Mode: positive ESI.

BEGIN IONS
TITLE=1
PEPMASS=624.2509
105.0315 44 C7H5O+
127.0761 5 C7H11O2+
149.0189 7
149.0536 7
163.0738 100 C10H11O2+
164.0782 7
165.0866 5
189.0277 5
197.1523 5 C12H21O2+
221.1171 28 C13H17O3+
317.1790 5
337.1004 14
338.1099 6 C12H20NO10+
369.1298 19
427.1811 11 C17H31O12+
428.1719 7
436.3238 6
607.2510 6
END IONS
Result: Tentative composition C26H42NO16+. Eluted at 417 s.

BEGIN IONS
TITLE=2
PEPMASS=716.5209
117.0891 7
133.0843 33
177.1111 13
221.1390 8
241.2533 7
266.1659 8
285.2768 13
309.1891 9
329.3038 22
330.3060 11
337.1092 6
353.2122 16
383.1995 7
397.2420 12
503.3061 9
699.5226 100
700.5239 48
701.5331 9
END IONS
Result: Tentative composition C35H74NO13+. Eluted at 434 s.

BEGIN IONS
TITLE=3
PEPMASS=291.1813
89.0383 12 C7H5+
90.0440 4
104.0522 4
118.0381 19 C6H4N3+
119.0389 5
123.1136 3
125.0603 5 C7H9O2+
133.0629 26
134.0684 4
147.9747 3
161.0583 100 C10H9O2+
162.0627 9
163.0620 3
179.0688 45
180.0779 10 C13H10N+
222.0624 4
231.8621 4
249.1566 4
END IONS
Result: Tentative composition C15H23N4O2+. Eluted at 431 s.
Structure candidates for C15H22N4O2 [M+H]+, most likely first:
- COc1ccc(C=CC(=O)NCCCCNC(=N)N)cc1 (in silico) (0.16)
- something else (0.84)

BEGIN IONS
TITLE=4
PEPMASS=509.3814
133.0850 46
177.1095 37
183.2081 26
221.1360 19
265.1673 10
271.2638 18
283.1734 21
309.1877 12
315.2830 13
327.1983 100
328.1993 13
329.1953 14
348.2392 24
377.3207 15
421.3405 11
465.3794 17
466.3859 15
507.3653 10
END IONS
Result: Tentative composition C30H53O6+. A better scan would help confirm this. Eluted at 406 s.

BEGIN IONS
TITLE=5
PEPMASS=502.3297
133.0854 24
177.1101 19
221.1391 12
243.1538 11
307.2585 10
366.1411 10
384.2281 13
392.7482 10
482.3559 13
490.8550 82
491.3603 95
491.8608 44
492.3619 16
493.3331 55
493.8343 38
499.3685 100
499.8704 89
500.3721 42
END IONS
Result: Tentative composition C25H48N3O5S+. The call may need more than this one scan. Some main peaks are unassigned, so the spectrum may be mixed. Eluted at 427 s.

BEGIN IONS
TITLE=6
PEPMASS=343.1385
105.0320 24 C7H5O+
106.0352 3
118.0446 3
163.0736 100 C10H11O2+
164.0792 11
181.0441 6
211.0732 6 C14H11O2+
212.0802 3
221.0827 2
226.0919 3
231.0775 2
263.1011 4
273.0912 3
281.1100 3
291.0994 2
309.1077 6
317.0903 2
341.1490 3
END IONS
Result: Tentative composition C16H23O8+. This ion alone may not settle the call. Eluted at 138 s.

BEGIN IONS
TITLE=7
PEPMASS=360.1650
91.0502 2
105.0319 21 C7H5O+
106.0348 3
116.0486 3
119.0816 2
123.0430 3
162.1443 3
163.0734 100 C10H11O2+
164.0782 15
186.1223 3
283.1204 3
295.1583 3
297.0879 3
301.1108 3
311.6724 3
328.1964 3
341.2283 3
357.6993 3
END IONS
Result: C16H26NO8+; most likely C16H22O8 as [M+NH4]+. No structure assigned. A better scan would help confirm this. Eluted at 295 s.

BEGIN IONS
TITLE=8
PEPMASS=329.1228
105.0326 10 C7H5O+
118.0727 4
119.0482 10 C8H7O+
120.0502 4
123.0761 4
149.0115 4
149.0575 100
150.0569 4
155.1035 4
163.0746 24 C10H11O2+
209.1517 4
272.2195 6
287.1523 4
288.1875 4
293.2077 6
296.2933 4
309.1678 4
312.3220 4
END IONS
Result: Tentative composition C16H17N4O4+. A better scan would help confirm this. Eluted at 342 s.

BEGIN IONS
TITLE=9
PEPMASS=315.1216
105.0327 42 C7H5O+ benzoyl
106.0348 5
119.0469 5 C8H7O+
123.1114 6
149.0592 100 C9H9O2+ (piece *CCOC(=O)c1ccccc1)
150.0588 11
151.0547 5 C12H7+
177.0901 15 C11H13O2+
178.0930 10
186.1143 6
195.1725 5
202.9647 5
205.1914 6
215.0235 5
231.8833 6
261.1860 5
263.0819 5
273.1144 5
END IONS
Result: [M+H]+ of C18H18O5, probably Diethylene glycol dibenzoate, O=C(OCCOCCOC(=O)c1ccccc1)c1ccccc1. Eluted at 95 s.
Structure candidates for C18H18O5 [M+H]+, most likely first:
- Diethylene glycol dibenzoate, O=C(OCCOCCOC(=O)c1ccccc1)c1ccccc1 (0.84)
- something else (0.16)

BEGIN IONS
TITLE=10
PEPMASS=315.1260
105.0315 29 C7H5O+ benzoyl
106.0368 5
106.0634 5
111.0826 5
133.1006 5 C10H13+
145.0483 5 C6H9O4+
149.0587 100 C9H9O2+ (piece *CCOC(=O)c1ccccc1)
150.0609 12
151.0400 5 C8H7O3+
177.0886 18 C11H13O2+
178.0901 4
193.1224 5
205.0688 4
255.1801 4
261.2469 5
264.1341 5
279.1501 8
299.2678 6
END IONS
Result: [M+H]+ of C18H18O5, probably Diethylene glycol dibenzoate, O=C(OCCOCCOC(=O)c1ccccc1)c1ccccc1. Eluted at 103 s.
Structure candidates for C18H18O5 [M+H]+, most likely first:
- Diethylene glycol dibenzoate, O=C(OCCOCCOC(=O)c1ccccc1)c1ccccc1 (0.85)
- something else (0.15)

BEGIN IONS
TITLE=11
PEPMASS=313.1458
105.0317 32 C7H5O+
149.0580 100 C9H9O2+
150.0594 12
177.0242 7
177.0869 18
208.1038 6
211.0753 17 C14H11O2+
212.1297 6
219.0804 6 C16H11O+ loss of C3H10O3
250.1117 7
273.1573 7
276.2118 9
277.1770 6
279.1385 6
279.1637 15
291.1384 6
293.1112 8
297.1635 6
END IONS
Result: Tentative composition C19H21O4+. A better scan would help confirm this. Eluted at 204 s.

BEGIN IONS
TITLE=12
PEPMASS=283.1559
107.0477 100 C7H7O+
108.0515 11
121.0635 3
133.0631 5 C9H9O+
139.1100 3
147.0783 6 C10H11O+
175.1110 4
189.1246 20 C13H17O+ loss of C2H6O4
190.1295 6
265.1559 2
END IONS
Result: Tentative composition C15H23O5+. Eluted at 256 s.

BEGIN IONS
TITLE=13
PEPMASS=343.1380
91.0562 4
99.0816 4
105.0322 63 C7H5O+
106.0362 10
111.0450 4
123.0784 4
130.0789 4
135.0414 5 C8H7O2+
139.1101 5 C9H15O+
141.0160 4
150.0961 4
163.0739 100 C10H11O2+
164.0782 10
288.0899 4
315.2348 5
325.2247 5
326.1253 4
327.2780 5
END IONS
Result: Tentative composition C16H23O8+. Eluted at 328 s.
Structure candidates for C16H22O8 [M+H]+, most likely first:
- O=C(OCCCOC1OC(CO)C(O)C(O)C1O)c1ccccc1 (in silico) (0.10)
- something else (0.90)

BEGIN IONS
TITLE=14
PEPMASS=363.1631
94.0366 13
103.0558 14 C5H8FO+
105.0311 23 C7H5O+
106.0334 15
117.0682 8 C9H9+
122.0345 31
128.0612 8
133.0627 22 C9H9O+
137.0583 34
163.0731 100 C10H11O2+
164.0770 25
171.0823 8 C9H12FO2+
203.1092 18
243.1087 8
263.1077 11
282.0945 15
295.1300 12
327.1606 9
END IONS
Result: Tentative composition C20H24FO5+. A better scan would help confirm this. Eluted at 175 s.

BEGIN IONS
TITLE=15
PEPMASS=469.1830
95.0816 60
106.0737 55
155.0887 57 C9H15S+
159.0855 60
178.0477 72 C9H8NO3+
213.0949 55 C11H17O2S+
217.1511 55 C10H21N2O3+
235.0914 52 C12H15N2OS+
243.0498 50
252.1910 52
261.1120 100
339.6803 52
369.1643 52
409.1778 75
428.2014 55
433.2519 100
433.3098 55
451.3221 52
END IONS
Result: Tentative composition C25H29N2O5S+. A better scan would help confirm this. Eluted at 291 s.

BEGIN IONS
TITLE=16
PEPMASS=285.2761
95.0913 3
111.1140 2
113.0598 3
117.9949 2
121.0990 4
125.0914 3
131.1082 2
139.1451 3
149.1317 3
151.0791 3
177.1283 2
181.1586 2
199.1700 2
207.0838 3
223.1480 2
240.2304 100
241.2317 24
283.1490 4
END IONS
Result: Tentative composition C18H37O2+. A better scan would help confirm this. Eluted at 272 s.

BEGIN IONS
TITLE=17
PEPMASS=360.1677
91.0540 2
105.0316 17 C7H5O+
106.0328 2
116.0531 2
125.0917 2
140.1225 2
157.0309 3
163.0731 100 C10H11O2+
164.0747 11
165.0822 3
181.0608 2
238.8742 2
261.0864 2
279.2366 3
298.1478 2
318.8951 2
331.1059 2
358.1996 3
END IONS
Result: C16H26NO8+; most likely C16H22O8 as [M+NH4]+. No structure assigned. A better scan would help confirm this. Eluted at 264 s.

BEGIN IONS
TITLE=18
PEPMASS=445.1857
105.0684 7
111.0450 7 C6H7O2+
133.0870 6 C6H13O3+
137.0606 6 C8H9O2+
145.0628 7
153.0897 14 C9H13O2+
161.0922 6 C9H14NaO+
163.0773 7
172.0888 8
193.0833 12
201.1194 6
235.1255 8
247.1283 14 C13H20NaO3+
265.1424 100
266.1455 23
301.1385 6
325.1099 6
443.0687 8
END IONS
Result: Tentative composition C22H30NaO8+. A better scan would help confirm this. Eluted at 146 s.

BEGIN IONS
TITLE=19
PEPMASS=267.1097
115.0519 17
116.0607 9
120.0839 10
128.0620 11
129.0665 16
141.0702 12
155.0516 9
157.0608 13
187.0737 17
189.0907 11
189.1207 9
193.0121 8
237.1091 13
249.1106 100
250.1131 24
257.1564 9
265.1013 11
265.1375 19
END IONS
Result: Tentative composition C14H16N2NaO2+. This ion alone may not settle the call. Eluted at 160 s.

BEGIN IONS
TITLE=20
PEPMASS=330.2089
91.0561 5
105.0330 13 C7H5O+
125.0570 6
149.0577 100 C9H9O2+
154.0533 6
155.1001 6
163.0725 6
172.1082 5
197.1196 8
209.1154 24 C12H17O3+
211.0801 5
211.1206 9
229.0857 5 C14H13O3+
252.0904 6
277.1775 8 C17H25O3+ loss of C3H3N
293.1743 6
295.1881 37
297.1468 7
END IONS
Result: Tentative composition C20H28NO3+. A better scan would help confirm this. Eluted at 226 s.

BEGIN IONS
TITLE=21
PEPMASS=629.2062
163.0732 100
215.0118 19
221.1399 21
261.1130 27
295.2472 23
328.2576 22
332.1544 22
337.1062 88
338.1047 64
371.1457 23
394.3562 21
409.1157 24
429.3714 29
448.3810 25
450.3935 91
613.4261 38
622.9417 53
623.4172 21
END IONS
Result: Tentative composition C26H38NaO16+. This ion alone may not settle the call. Eluted at 421 s.

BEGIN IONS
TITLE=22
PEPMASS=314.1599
105.0308 41
107.0465 13
111.0428 7 C6H7O2+
111.0785 9 C7H11O+
132.9929 7
135.0783 8 C9H11O+
149.0224 7 C8H5O3+
149.0589 100 C9H9O2+
150.0641 7
155.0466 8 C11H7O+
177.0904 9 C11H13O2+
178.9960 7
211.0047 7
211.1144 7 C8H19O6+
234.1115 8 C13H16NO3+ loss of C2H8O3
277.2137 7
277.2369 7
297.1459 9
END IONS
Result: Tentative composition C15H24NO6+. Eluted at 288 s.

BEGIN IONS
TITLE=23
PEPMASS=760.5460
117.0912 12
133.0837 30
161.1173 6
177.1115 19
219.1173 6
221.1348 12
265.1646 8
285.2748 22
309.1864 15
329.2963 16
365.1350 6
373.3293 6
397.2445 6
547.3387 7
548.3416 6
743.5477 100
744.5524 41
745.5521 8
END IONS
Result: Tentative composition C37H78NO14+. Eluted at 434 s.

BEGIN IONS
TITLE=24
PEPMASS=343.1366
104.8792 4
105.0318 63 C7H5O+
133.0984 5
137.0555 5
139.0712 5
139.1110 6 C9H15O+
162.9910 5
163.0733 100 C10H11O2+
164.0754 19
171.0974 7
181.0608 4
211.1310 12 C12H19O3+
215.0556 5 C9H11O6+
229.1214 5 C15H17O2+
249.1974 5
325.2030 6
327.2247 5
329.6784 5
END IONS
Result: Tentative composition C16H23O8+. This ion alone may not settle the call. Eluted at 264 s.

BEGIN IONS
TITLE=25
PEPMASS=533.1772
105.0323 20 C7H5O+
163.0744 17 C10H11O2+
301.1088 3
362.1263 100
363.1282 12
364.1221 4
381.0980 9 C21H17O7+
382.1033 3
399.1106 10
400.1128 3
503.1354 14 C28H23O9+ loss of C2H6
504.1400 3
521.1463 4
END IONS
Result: Tentative composition C30H29O9+. This ion alone may not settle the call. Eluted at 364 s.

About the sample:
Species: Homo sapiens
Acquired on: maXis
Sample: material: skin swab
Project: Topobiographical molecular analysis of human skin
